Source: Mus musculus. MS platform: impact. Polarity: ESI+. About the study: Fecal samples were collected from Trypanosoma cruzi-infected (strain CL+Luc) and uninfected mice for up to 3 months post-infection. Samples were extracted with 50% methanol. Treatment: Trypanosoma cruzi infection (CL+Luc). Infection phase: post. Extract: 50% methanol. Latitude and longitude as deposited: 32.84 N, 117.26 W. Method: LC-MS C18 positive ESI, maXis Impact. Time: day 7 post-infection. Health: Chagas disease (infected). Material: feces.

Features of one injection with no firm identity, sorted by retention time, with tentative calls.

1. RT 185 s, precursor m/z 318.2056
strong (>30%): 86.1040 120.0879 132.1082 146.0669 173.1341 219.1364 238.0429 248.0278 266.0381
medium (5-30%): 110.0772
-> Best ion formula, uncertain: C14H28N3O5+. This scan alone may not settle the call. Much of the strong signal is not assigned to this ion.

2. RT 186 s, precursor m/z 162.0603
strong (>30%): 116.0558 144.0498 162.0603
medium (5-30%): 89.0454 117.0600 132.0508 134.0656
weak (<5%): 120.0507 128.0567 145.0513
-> Best ion formula, uncertain: C6H12NO2S+. This scan alone may not settle the call.

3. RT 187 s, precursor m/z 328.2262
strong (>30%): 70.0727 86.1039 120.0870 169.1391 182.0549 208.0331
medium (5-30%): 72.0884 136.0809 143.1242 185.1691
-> Best ion formula, uncertain: C16H30N3O4+. This scan alone may not settle the call. Much of the strong signal is not assigned to this ion.

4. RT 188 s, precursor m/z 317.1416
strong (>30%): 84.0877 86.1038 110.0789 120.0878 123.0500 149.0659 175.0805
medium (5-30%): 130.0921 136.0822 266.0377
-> Best ion formula, uncertain: C18H21O5+. This scan alone may not settle the call. Much of the strong signal is not assigned to this ion.

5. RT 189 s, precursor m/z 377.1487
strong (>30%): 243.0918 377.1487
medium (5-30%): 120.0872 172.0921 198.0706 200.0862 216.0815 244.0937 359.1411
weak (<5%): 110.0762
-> Tentatively Riboflavin, Cc1cc2nc3c(=O)[nH]c(=O)nc-3n(CC(O)C(O)C(O)CO)c2cc1C (C17H20N4O6, [M+H]+). Likely class: Pteridines and derivatives. This scan alone may not settle the call.
Possible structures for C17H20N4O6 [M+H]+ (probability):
- Riboflavin, Cc1cc2nc3c(=O)[nH]c(=O)nc-3n(CC(O)C(O)C(O)CO)c2cc1C, p=54%
- Cc1ccc2c(nc3c(=O)[nH]c(=O)nc-3n2CC(O)C(O)C(O)CO)c1C, p=8%
- Cc1cc2nc3[nH]c(=O)n(CC(O)C(O)C(O)CO)c(=O)c3nc2cc1C, p=3%
- something else, p=35%
Peak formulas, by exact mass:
- 377.1487 = C17H21N4O6+ precursor
- 216.0815 = C16H10N+ (CH11N3O6 lost)

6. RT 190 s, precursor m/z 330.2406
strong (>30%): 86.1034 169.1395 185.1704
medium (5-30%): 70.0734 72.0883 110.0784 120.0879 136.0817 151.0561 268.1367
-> Best ion formula, uncertain: C16H32N3O4+. This scan alone may not settle the call. Much of the strong signal is not assigned to this ion.

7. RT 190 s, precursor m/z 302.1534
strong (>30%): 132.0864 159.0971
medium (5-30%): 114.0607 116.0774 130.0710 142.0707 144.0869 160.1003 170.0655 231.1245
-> Best ion formula, uncertain: C16H20N3O3+. This scan alone may not settle the call. Much of the strong signal is not assigned to this ion.

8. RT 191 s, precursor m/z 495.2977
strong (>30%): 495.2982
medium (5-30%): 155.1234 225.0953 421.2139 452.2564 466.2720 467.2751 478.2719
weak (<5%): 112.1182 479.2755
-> Likely formula C28H38N4O4 ([M+H]+, ion C28H39N4O4+). Likely class: Macrolactams.
Possible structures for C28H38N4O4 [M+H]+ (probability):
- O=C1CC2NCCCNCCCCN(CCCN1)C(=O)CCc1ccc(O)c(c1)Oc1ccc2cc1 (in silico), p=17%
- something else, p=83%
Peak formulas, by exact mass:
- 495.2982 = C28H39N4O4+ precursor
- 478.2719 = C28H36N3O4+ (NH3 lost)
- 466.2720 = C27H36N3O4+ (CH3N lost)
- 452.2564 = C26H34N3O4+ (C2H5N lost)
- 421.2139 = C25H29N2O4+ (C3H10N2 lost)

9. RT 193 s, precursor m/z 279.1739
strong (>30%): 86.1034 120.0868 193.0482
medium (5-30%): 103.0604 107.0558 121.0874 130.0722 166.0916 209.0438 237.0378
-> Best ion formula, uncertain: C15H23N2O3+. This scan alone may not settle the call. Much of the strong signal is not assigned to this ion.

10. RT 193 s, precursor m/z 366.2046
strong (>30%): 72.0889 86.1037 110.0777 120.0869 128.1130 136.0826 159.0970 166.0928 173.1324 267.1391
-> Best ion formula, uncertain: C18H28N3O5+. Much of the strong signal is not assigned to this ion.

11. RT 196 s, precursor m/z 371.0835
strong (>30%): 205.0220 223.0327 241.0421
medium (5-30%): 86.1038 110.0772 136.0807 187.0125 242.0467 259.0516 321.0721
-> Reads as metal adduct ion. This scan alone may not settle the call.

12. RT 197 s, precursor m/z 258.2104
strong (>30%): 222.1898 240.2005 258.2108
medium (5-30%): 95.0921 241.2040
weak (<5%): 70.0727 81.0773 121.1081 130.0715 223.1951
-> Neutral losses: H2O to 240.2005, 2 H2O to 222.1898. Formula: undetermined. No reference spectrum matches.

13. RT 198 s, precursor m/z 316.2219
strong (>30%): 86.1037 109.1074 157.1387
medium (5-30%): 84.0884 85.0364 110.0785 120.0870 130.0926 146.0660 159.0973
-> Best ion formula, uncertain: C15H30N3O4+. This scan alone may not settle the call. Much of the strong signal is not assigned to this ion.

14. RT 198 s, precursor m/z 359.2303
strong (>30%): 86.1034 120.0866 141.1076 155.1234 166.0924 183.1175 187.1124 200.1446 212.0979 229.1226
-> Composition C16H31N4O5+; not identified further. Much of the strong signal is not assigned to this ion.

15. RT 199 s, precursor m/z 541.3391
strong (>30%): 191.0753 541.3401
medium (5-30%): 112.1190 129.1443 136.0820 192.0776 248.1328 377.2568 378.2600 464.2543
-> Likely formula C30H44N4O5 ([M+H]+, ion C30H45N4O5+).
Peak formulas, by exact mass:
- 541.3401 = C30H45N4O5+ precursor
- 464.2543 = C27H34N3O4+ (C3H11NO lost)
- 377.2568 = C20H33N4O3+ (C10H12O2 lost)

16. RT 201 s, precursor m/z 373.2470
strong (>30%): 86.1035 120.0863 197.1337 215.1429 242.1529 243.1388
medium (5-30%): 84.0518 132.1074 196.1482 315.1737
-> Likely formula C17H32N4O5 ([M+H]+, ion C17H33N4O5+).

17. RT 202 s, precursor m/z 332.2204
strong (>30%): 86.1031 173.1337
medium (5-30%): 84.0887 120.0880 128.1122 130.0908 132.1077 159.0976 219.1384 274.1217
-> Best ion formula, uncertain: C15H30N3O5+.
Possible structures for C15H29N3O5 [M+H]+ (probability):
- Ser-Leu-Leu, CC(C)CC(NC(=O)C(CC(C)C)NC(=O)C(N)CO)C(=O)O, p=15%
- Ser-Ile-Ile, CCC(C)C(NC(=O)C(NC(=O)C(N)CO)C(C)CC)C(=O)O, p=4%
- Thr-Val-Leu, CC(C)CC(NC(=O)C(NC(=O)C(N)C(C)O)C(C)C)C(=O)O, p=4%
- Ser-Ile-Leu, CCC(C)C(NC(=O)C(N)CO)C(=O)NC(CC(C)C)C(=O)O, p=4%
- Ser-Leu-Ile, CCC(C)C(NC(=O)C(CC(C)C)NC(=O)C(N)CO)C(=O)O, p=3%
- something else, p=70%
Peak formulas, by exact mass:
- 219.1384 = C14H19O2+ (CH11N3O3 lost)
- 173.1337 = C13H17+ (C2H13N3O5 lost)

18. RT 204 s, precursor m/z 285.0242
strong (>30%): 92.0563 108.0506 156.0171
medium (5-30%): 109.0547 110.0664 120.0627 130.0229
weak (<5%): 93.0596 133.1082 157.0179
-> Best ion formula, uncertain: C10H10ClN4O2S+. This scan alone may not settle the call. Much of the strong signal is not assigned to this ion.

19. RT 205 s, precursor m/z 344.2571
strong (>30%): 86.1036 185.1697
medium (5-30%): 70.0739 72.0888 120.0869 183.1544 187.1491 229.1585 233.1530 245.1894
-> Likely formula C17H33N3O4 ([M+H]+, ion C17H34N3O4+). Much of the strong signal is not assigned to this ion.

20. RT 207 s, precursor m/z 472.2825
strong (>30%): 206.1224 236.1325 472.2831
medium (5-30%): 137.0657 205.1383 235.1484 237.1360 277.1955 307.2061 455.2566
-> Best ion formula, uncertain: C26H38N3O5+.
Possible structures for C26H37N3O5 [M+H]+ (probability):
- COc1cc(CCC(=O)NCCCN(CCCCN)C(=O)CCc2ccc(O)cc2)ccc1O (in silico), p=7%
- COc1cc(CCC(=O)NCCCCNCCCNC(=O)CCc2ccc(O)cc2)ccc1O (in silico), p=3%
- something else, p=90%
Peak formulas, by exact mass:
- 472.2831 = C26H38N3O5+ precursor
- 455.2566 = C26H35N2O5+ (NH3 lost)
- 277.1955 = C21H25+ (C5H13N3O5 lost)
- 235.1484 = C18H19+

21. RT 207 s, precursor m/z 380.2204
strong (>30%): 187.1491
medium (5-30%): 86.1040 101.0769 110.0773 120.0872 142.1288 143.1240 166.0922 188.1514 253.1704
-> Likely formula C19H29N3O5 ([M+H]+, ion C19H30N3O5+). Likely class: Polypeptides.
Possible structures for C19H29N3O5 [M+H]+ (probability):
- Thr-Leu-Phe, CC(C)CC(NC(=O)C(N)C(C)O)C(=O)NC(Cc1ccccc1)C(=O)O, p=12%
- Thr-Ile-Phe, CCC(C)C(NC(=O)C(N)C(C)O)C(=O)NC(Cc1ccccc1)C(=O)O, p=11%
- something else, p=77%
Peak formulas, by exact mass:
- 253.1704 = C17H21N2+ (C2H9NO5 lost)
- 187.1491 = C14H19+ (C5H11N3O5 lost)

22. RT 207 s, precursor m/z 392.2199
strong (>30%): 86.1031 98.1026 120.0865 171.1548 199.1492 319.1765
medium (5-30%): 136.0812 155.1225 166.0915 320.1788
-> Best ion formula, uncertain: C20H30N3O5+. This scan alone may not settle the call.

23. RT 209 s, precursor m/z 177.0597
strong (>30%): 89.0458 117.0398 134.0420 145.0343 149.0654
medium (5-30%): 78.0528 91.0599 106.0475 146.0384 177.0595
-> Best ion formula, uncertain: C7H13O3S+. This scan alone may not settle the call. Much of the strong signal is not assigned to this ion.

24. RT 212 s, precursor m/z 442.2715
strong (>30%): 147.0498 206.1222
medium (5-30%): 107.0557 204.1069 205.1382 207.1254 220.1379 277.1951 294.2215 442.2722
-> Composition C25H36N3O4+; not identified further. This scan alone may not settle the call. Much of the strong signal is not assigned to this ion.

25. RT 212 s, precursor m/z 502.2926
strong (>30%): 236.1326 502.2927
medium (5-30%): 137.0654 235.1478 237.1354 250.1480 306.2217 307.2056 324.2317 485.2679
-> Best ion formula, uncertain: C27H40N3O6+.
Possible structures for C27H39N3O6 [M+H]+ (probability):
- COc1cc(CCC(=O)NCCCN(CCCCN)C(=O)CCc2ccc(O)c(OC)c2)ccc1O (in silico), p=9%
- COc1cc(CCC(=O)NCCCCNCCCNC(=O)CCc2ccc(O)c(OC)c2)ccc1O (in silico), p=4%
- something else, p=87%
Peak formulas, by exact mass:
- 502.2927 = C27H40N3O6+ precursor
- 485.2679 = C27H37N2O6+ (NH3 lost)
- 235.1478 = C18H19+

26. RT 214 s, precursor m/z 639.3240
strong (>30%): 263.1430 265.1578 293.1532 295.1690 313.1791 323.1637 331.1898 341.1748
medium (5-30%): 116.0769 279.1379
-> Best ion formula, uncertain: C30H47N4O11+.
Possible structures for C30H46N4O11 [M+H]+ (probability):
- CC(C)CC(NC(=O)C(NCC(=O)C(O)C(O)C(O)CO)C(C)O)C(=O)NC(Cc1ccccc1)C(=O)N1CCCC1C(=O)O (in silico), p=14%
- something else, p=86%
Peak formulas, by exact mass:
- 265.1578 = C14H21N2O3+

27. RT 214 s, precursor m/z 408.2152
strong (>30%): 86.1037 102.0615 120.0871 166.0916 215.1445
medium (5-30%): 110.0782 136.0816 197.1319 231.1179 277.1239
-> Composition C20H30N3O6+; not identified further. This scan alone may not settle the call.

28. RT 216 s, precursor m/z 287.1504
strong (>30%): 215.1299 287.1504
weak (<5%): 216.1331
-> Best ion formula, uncertain: C12H24NaO6+. This scan alone may not settle the call.
Possible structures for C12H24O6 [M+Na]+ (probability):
- 3-[2-[2-(2-propoxyethoxy)ethoxy]ethoxy]propanoic acid, CCCOCCOCCOCCOCCC(=O)O, p=31%
- something else, p=69%
Peak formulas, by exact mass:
- 287.1504 = C12H24NaO6+ precursor
- 215.1299 = C11H19O4+ (CH5NaO2 lost)

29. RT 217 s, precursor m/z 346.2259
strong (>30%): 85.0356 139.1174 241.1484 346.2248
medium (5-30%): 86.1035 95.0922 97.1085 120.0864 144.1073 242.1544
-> A weak lead: CAR 10:1;O2, C17H31NO6, [M+H]+.

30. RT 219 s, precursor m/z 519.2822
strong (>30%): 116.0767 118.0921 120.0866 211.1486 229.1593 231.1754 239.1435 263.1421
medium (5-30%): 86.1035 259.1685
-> Likely formula C26H38N4O7 ([M+H]+, ion C26H39N4O7+). Likely class: Carboxylic acids and derivatives.
Peak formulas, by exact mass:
- 263.1421 = C14H19N2O3+
- 239.1435 = C17H19O+
- 231.1754 = C16H23O+
- 229.1593 = C16H21O+
- 211.1486 = C16H19+

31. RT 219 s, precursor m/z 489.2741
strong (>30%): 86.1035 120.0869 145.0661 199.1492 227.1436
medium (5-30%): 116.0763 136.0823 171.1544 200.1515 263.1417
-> Best ion formula, uncertain: C25H37N4O6+.
Peak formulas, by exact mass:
- 263.1417 = C14H19N2O3+
- 227.1436 = C16H19O+
- 199.1492 = C15H19+
- 145.0661 = C10H9O+

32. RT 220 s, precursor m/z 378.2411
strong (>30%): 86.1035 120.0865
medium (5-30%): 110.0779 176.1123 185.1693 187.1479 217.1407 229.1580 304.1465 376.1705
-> Best ion formula, uncertain: C20H32N3O4+. Much of the strong signal is not assigned to this ion.

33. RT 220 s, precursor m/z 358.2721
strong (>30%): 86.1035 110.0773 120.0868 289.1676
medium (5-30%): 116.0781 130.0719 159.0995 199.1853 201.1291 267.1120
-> Best ion formula, uncertain: C18H36N3O4+. This scan alone may not settle the call. Much of the strong signal is not assigned to this ion.

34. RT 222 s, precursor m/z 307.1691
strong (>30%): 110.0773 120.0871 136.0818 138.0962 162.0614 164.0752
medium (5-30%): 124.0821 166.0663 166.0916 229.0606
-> Best ion formula, uncertain: C16H23N2O4+. This scan alone may not settle the call. Much of the strong signal is not assigned to this ion.
